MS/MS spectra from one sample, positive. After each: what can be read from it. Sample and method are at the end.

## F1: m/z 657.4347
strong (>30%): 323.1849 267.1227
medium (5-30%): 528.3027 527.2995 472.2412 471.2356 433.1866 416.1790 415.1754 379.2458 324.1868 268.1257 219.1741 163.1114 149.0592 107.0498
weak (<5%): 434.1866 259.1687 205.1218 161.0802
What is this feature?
Tentatively CC(C)(C)c1cc(CCC(=O)OCC(CO)(CO)COC(=O)CCc2cc(C(C)(C)C)c(O)c(C(C)(C)C)c2)cc(C(C)(C)C)c1O (C39H60O8, [M+H]+). Likely class: Benzene and substituted derivatives. Estimated probability 0.65. Elutes at 7.4 min.
Candidates for C39H60O8 [M+H]+, with the chance of each: 65% CC(C)(C)c1cc(CCC(=O)OCC(CO)(CO)COC(=O)CCc2cc(C(C)(C)C)c(O)c(C(C)(C)C)c2)cc(C(C)(C)C)c1O | 7% CC(C)(C)c1cc(CCC(=O)OCC(C)(COC(=O)CCc2cc(C(C)(C)C)c(O)c(C(C)(C)C)c2)C(O)O)cc(C(C)(C)C)c1O | 28% none of these
Annotated peaks: m/z 107.0498 C7H7O+ | m/z 149.0592 C9H9O2+ | m/z 161.0802 C7H13O4+ | m/z 163.1114 C11H15O+ | m/z 205.1218 C13H17O2+ | m/z 219.1741 C15H23O+ | m/z 259.1687 C17H23O2+ | m/z 267.1227 C14H19O5+ | m/z 323.1849 C18H27O5+ | m/z 379.2458 C22H35O5+ | m/z 415.1754 C23H27O7+ | m/z 433.1866 C23H29O8+ | m/z 471.2356 C27H35O7+ (loss of C12H26O) | m/z 527.2995 C31H43O7+ (loss of C8H18O)

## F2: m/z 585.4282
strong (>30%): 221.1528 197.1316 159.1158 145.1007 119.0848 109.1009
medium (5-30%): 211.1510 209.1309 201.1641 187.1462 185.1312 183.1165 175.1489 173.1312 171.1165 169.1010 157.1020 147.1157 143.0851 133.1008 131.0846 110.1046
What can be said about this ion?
Likely formula C40H56O3 ([M+H]+, ion C40H57O3+). Likely class: Prenol lipids. Estimated probability 0.81. Elutes at 7.9 min.
Candidates for C40H56O3 [M+H]+, with the chance of each: 24% Antheraxanthin, CC(C=CC=C(C)C=CC1=C(C)CC(O)CC1(C)C)=CC=CC=C(C)C=CC=C(C)C=CC12OC1(C)CC(O)CC2(C)C | 21% capsanthin, CC(C=CC=C(C)C=CC(=O)C1(C)CC(O)CC1(C)C)=CC=CC=C(C)C=CC=C(C)C=CC1=C(C)CC(O)CC1(C)C | 4% CC(=O)CCCC(C)(C)C(=O)C=CC(C)=CC=CC(C)=CC=CC=C(C)C=CC=C(C)C=CC12OC1(C)CCCC2(C)C | 51% none of these
Annotated peaks: m/z 109.1009 C8H13+ | m/z 119.0848 C9H11+ | m/z 131.0846 C10H11+ | m/z 133.1008 C10H13+ | m/z 143.0851 C11H11+ | m/z 145.1007 C11H13+ | m/z 147.1157 C11H15+ | m/z 157.1020 C12H13+ | m/z 159.1158 C12H15+ | m/z 169.1010 C13H13+ | m/z 171.1165 C13H15+ | m/z 173.1312 C13H17+ | m/z 175.1489 C13H19+ | m/z 183.1165 C14H15+ | m/z 185.1312 C14H17+ | m/z 197.1316 C15H17+ | m/z 201.1641 C15H21+ | m/z 209.1309 C16H17+ | m/z 221.1528 C14H21O2+

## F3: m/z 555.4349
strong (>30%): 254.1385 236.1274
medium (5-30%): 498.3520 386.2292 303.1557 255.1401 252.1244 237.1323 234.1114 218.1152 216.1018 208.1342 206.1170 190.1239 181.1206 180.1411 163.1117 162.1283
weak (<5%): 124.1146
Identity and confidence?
Likely formula C31H55NO6 ([M+NH4]+, ion C31H59N2O6+). This ion alone may not settle the call. Estimated probability 0.78. Elutes at 8.4 min.
Annotated peaks: m/z 162.1283 C11H16N+ | m/z 163.1117 C11H15O+ | m/z 190.1239 C12H16NO+ | m/z 206.1170 C12H16NO2+ | m/z 208.1342 C12H18NO2+ | m/z 216.1018 C13H14NO2+ | m/z 234.1114 C13H16NO3+ | m/z 236.1274 C13H18NO3+ | m/z 252.1244 C13H18NO4+ | m/z 254.1385 C13H20NO4+ | m/z 303.1557 C13H23N2O6+

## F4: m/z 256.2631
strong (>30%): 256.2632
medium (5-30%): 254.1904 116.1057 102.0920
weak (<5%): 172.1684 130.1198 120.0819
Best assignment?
Likely formula C16H33NO ([M+H]+, ion C16H34NO+). Likely class: Fatty Acyls. Estimated probability 0.76. Elutes at 7.2 min.
Candidates for C16H33NO [M+H]+, with the chance of each: 16% N-hexyldecanamide, CCCCCCCCCC(=O)NCCCCCC | 13% N-undecylpentanamide, CCCCCCCCCCCNC(=O)CCCC | 8% N-(9-methyldecyl)pentanamide, CCCCC(=O)NCCCCCCCCC(C)C | 63% none of these
Annotated peaks: m/z 102.0920 C5H12NO+ (loss of C11H22) | m/z 116.1057 C6H14NO+ (loss of C10H20) | m/z 172.1684 C10H22NO+ (loss of C6H12) | m/z 256.2632 C16H34NO+ (precursor)

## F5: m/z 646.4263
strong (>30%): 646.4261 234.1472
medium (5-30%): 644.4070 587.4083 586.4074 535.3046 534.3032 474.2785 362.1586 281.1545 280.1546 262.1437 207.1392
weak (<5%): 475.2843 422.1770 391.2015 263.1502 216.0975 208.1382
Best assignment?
Ion formula probably C35H61NNaO8+. A better scan would help confirm this. Estimated probability 0.76. Elutes at 8.3 min.
Annotated peaks: m/z 207.1392 C13H19O2+ | m/z 262.1437 C15H20NO3+ | m/z 263.1502 C12H23O6+ | m/z 280.1546 C15H22NO4+ | m/z 281.1545 C19H21O2+ | m/z 362.1586 C17H25NNaO6+ | m/z 422.1770 C19H29NNaO8+ | m/z 474.2785 C25H41NNaO6+ (loss of C10H20O2) | m/z 534.3032 C27H45NNaO8+ (loss of C8H16) | m/z 586.4074 C33H57NNaO6+ (loss of C2H4O2) | m/z 646.4261 C35H61NNaO8+ (precursor)

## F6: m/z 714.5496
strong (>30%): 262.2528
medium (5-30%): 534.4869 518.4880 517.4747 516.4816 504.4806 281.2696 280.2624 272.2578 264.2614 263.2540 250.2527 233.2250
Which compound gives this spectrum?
Tentatively the lipid HexCer 34:2;O3 (C40H75NO9, [M+H]+). Estimated probability 0.53. Elutes at 8.7 min.
Annotated peaks: m/z 233.2250 C17H29+ | m/z 250.2527 C17H32N+ | m/z 262.2528 C18H32N+ | m/z 272.2578 C16H34NO2+ | m/z 280.2624 C18H34NO+ | m/z 504.4806 C33H62NO2+ | m/z 517.4747 C38H61+ (loss of C2H15NO9) | m/z 534.4869 C34H64NO3+ (loss of C6H12O6)

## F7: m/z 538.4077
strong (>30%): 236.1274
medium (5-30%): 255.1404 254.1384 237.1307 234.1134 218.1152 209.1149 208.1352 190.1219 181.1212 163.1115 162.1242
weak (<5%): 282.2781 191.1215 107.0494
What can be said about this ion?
Ion formula probably C31H56NO6+. Estimated probability 0.65. Elutes at 8.4 min.
Annotated peaks: m/z 107.0494 C7H7O+ | m/z 163.1115 C11H15O+ | m/z 181.1212 C11H17O2+ | m/z 190.1219 C12H16NO+ | m/z 234.1134 C13H16NO3+ | m/z 236.1274 C13H18NO3+ | m/z 254.1384 C13H20NO4+ | m/z 282.2781 C18H36NO+

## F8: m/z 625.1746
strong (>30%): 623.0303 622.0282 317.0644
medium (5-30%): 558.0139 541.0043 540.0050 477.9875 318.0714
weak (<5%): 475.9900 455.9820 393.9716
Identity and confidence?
Composition C28H33O16+; not identified further. Much of the strong signal is not assigned to this ion. Elutes at 3.0 min.

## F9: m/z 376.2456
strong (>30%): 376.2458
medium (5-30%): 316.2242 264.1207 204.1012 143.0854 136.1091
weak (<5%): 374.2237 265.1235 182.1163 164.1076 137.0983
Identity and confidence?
Likely formula C20H35NO4 ([M+Na]+, ion C20H35NNaO4+). Estimated probability 0.72. Elutes at 6.7 min.
Annotated peaks: m/z 136.1091 C7H15NNa+ | m/z 143.0854 C11H11+ | m/z 164.1076 C10H14NO+ | m/z 204.1012 C12H14NO2+ (loss of C8H21NaO2) | m/z 264.1207 C12H19NNaO4+ (loss of C8H16) | m/z 316.2242 C18H31NNaO2+ (loss of C2H4O2) | m/z 376.2458 C20H35NNaO4+ (precursor)

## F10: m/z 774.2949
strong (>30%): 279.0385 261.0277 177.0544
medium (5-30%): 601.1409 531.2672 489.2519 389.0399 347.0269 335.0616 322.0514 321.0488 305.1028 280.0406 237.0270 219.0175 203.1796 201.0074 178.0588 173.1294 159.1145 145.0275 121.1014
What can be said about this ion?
Ion formula probably C38H48NO16+. Estimated probability 0.69. Elutes at 4.1 min.
Annotated peaks: m/z 121.1014 C9H13+ | m/z 145.0275 C9H5O2+ | m/z 177.0544 C10H9O3+ | m/z 203.1796 C15H23+ | m/z 305.1028 C16H17O6+ | m/z 335.0616 C12H15O11+

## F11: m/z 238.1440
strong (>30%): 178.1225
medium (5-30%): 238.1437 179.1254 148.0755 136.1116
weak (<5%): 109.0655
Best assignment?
Likely formula C13H19NO3 ([M+H]+, ion C13H20NO3+). Estimated probability 0.86. Elutes at 4.3 min.
Annotated peaks: m/z 109.0655 C7H9O+ (loss of C6H11NO2) | m/z 136.1116 C9H14N+ (loss of C4H6O3) | m/z 148.0755 C9H10NO+ (loss of C4H10O2) | m/z 178.1225 C11H16NO+ (loss of C2H4O2) | m/z 238.1437 C13H20NO3+ (precursor)

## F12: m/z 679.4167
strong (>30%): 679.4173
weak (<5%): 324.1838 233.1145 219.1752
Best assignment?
Ion formula probably C39H60NaO8+. Estimated probability 0.53. Elutes at 7.4 min.
Candidates for C39H60O8 [M+Na]+, with the chance of each: 40% CC(C)(C)c1cc(CCC(=O)OCC(CO)(CO)COC(=O)CCc2cc(C(C)(C)C)c(O)c(C(C)(C)C)c2)cc(C(C)(C)C)c1O | 60% none of these
Annotated peaks: m/z 219.1752 C15H23O+ | m/z 233.1145 C12H18NaO3+ | m/z 679.4173 C39H60NaO8+ (precursor)

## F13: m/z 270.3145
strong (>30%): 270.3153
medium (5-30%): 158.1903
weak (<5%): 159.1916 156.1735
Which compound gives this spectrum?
[M]+ of C18H40N, probably Dimethyldioctylammonium, CCCCCCCC[N+](C)(C)CCCCCCCC. Likely class: Organonitrogen compounds. Estimated probability 0.83. Elutes at 5.4 min.
Candidates for C18H40N [M]+, with the chance of each: 83% Dimethyldioctylammonium, CCCCCCCC[N+](C)(C)CCCCCCCC | 17% none of these
Annotated peaks: m/z 156.1735 C10H22N+ (loss of C8H18) | m/z 158.1903 C10H24N+ (loss of C8H16) | m/z 270.3153 C18H40N+ (precursor)

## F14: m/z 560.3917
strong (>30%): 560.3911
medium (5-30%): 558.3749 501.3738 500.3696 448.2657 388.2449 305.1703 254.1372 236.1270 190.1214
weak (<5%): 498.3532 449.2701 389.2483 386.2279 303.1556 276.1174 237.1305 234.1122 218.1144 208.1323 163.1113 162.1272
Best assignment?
Likely formula C31H55NO6 ([M+Na]+, ion C31H55NNaO6+). Estimated probability 0.84. Elutes at 8.4 min.
Annotated peaks: m/z 162.1272 C11H16N+ | m/z 163.1113 C11H15O+ | m/z 218.1144 C11H17NNaO2+ | m/z 234.1122 C13H16NO3+ | m/z 303.1556 C16H24NaO4+ | m/z 305.1703 C16H26NaO4+ | m/z 386.2279 C21H33NNaO4+ (loss of C10H22O2) | m/z 388.2449 C21H35NNaO4+ (loss of C10H20O2) | m/z 448.2657 C23H39NNaO6+ (loss of C8H16) | m/z 498.3532 C29H49NNaO4+ (loss of C2H6O2) | m/z 500.3696 C29H51NNaO4+ (loss of C2H4O2) | m/z 560.3911 C31H55NNaO6+ (precursor)

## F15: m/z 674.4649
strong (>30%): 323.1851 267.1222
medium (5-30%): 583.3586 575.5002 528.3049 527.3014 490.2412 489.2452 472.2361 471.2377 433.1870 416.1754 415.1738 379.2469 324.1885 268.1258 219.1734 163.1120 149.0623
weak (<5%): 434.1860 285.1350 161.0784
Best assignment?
[M+NH4]+ of C39H60O8, probably CC(C)(C)c1cc(CCC(=O)OCC(CO)(CO)COC(=O)CCc2cc(C(C)(C)C)c(O)c(C(C)(C)C)c2)cc(C(C)(C)C)c1O. Likely class: Benzene and substituted derivatives. Estimated probability 0.75. Elutes at 7.3 min.
Candidates for C39H60O8 [M+NH4]+, with the chance of each: 75% CC(C)(C)c1cc(CCC(=O)OCC(CO)(CO)COC(=O)CCc2cc(C(C)(C)C)c(O)c(C(C)(C)C)c2)cc(C(C)(C)C)c1O | 25% none of these
Annotated peaks: m/z 163.1120 C11H15O+ | m/z 219.1734 C15H23O+ from *Cc1cc(C(C)(C)C)c(O)c(C(C)(C)C)c1 | m/z 267.1222 C14H19O5+ | m/z 285.1350 C14H21O6+ | m/z 323.1851 C18H27O5+ | m/z 379.2469 C22H35O5+ | m/z 433.1870 C23H29O8+ | m/z 489.2452 C27H37O8+ (loss of C12H27N) | m/z 490.2412 C26H36NO8+ (loss of C13H28)

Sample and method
Source: Capsicum annuum
MS platform: maXis
Study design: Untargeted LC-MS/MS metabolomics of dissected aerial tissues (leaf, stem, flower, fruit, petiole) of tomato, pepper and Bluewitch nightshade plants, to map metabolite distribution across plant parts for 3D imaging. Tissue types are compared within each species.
Sample: material: dry fruit; method: maXis QTOF, C18, positive mode
Project: 3D Nightshade MaXis
